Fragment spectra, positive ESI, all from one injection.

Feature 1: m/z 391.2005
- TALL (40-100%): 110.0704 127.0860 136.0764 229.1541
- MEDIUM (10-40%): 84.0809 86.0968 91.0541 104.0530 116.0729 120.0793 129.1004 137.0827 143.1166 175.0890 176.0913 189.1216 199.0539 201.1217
Fragments with one fitting formula: 127.0860 C6H11N2O+, 110.0704 C5H8N3+, 91.0541 C7H7+, 84.0809 C5H10N+. Possible markers: 110.0704 (histidine immonium), 91.0541 (benzyl or tropylium), 84.0809 (lysine or pipecolate immonium). Retention 191 s.

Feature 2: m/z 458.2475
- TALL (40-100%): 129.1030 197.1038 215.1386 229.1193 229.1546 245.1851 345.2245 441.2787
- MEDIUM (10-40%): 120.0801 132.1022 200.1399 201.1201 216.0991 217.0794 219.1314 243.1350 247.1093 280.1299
Fragments with one fitting formula: 120.0801 C8H10N+. Possible markers: 120.0801 (phenylalanine immonium). Retention 191 s.

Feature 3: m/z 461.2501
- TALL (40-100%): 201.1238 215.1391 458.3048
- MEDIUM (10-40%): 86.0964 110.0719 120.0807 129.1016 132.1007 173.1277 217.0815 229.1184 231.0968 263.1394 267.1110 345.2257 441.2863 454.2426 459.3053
Fragments with one fitting formula: 173.1277 C8H17N2O2+, 129.1016 C6H13N2O+, 120.0807 C8H10N+, 86.0964 C5H12N+. Possible markers: 120.0807 (phenylalanine immonium), 86.0964 (leucine or isoleucine immonium). Retention 191 s.

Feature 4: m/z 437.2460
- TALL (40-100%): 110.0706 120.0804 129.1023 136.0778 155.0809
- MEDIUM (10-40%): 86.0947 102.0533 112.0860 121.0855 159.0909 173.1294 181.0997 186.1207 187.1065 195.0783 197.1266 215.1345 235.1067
Fragments with one fitting formula: 159.0909 C10H11N2+, 155.0809 C7H11N2O2+, 129.1023 C6H13N2O+, 120.0804 C8H10N+, 110.0706 C5H8N3+. Possible markers: 159.0909 (tryptophan immonium), 120.0804 (phenylalanine immonium), 110.0706 (histidine immonium). Retention 192 s.

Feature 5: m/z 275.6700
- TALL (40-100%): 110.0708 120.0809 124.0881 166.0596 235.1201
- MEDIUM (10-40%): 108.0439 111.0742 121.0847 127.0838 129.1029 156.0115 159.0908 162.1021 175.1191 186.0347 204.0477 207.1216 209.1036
Not annotated. Retention 193 s.

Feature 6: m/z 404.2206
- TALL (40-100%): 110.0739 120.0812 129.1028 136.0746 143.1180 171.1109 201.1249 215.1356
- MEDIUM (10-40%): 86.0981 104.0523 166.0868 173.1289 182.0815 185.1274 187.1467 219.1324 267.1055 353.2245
Not annotated. Retention 193 s.

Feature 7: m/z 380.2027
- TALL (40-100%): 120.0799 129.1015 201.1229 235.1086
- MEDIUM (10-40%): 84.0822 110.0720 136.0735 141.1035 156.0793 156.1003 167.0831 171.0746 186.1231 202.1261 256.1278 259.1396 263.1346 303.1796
Fragments with one fitting formula: 129.1015 C6H13N2O+, 120.0799 C8H10N+. Possible markers: 120.0799 (phenylalanine immonium). Retention 194 s.

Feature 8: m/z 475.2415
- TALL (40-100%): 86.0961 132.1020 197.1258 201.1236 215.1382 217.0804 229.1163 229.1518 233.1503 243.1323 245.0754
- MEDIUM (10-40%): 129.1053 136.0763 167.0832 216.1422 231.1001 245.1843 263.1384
Fragments with one fitting formula: 132.1020 C6H14NO2+, 86.0961 C5H12N+. Possible markers: 86.0961 (leucine or isoleucine immonium). Retention 194 s.

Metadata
Organism: Homo sapiens
Mass spectrometer: maXis
Extract: ethyl acetate and methanol
Clinical group: cystic fibrosis
Material: sputum
Method: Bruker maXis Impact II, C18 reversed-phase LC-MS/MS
Title: Longitudinal CF Sputum Samples
Repository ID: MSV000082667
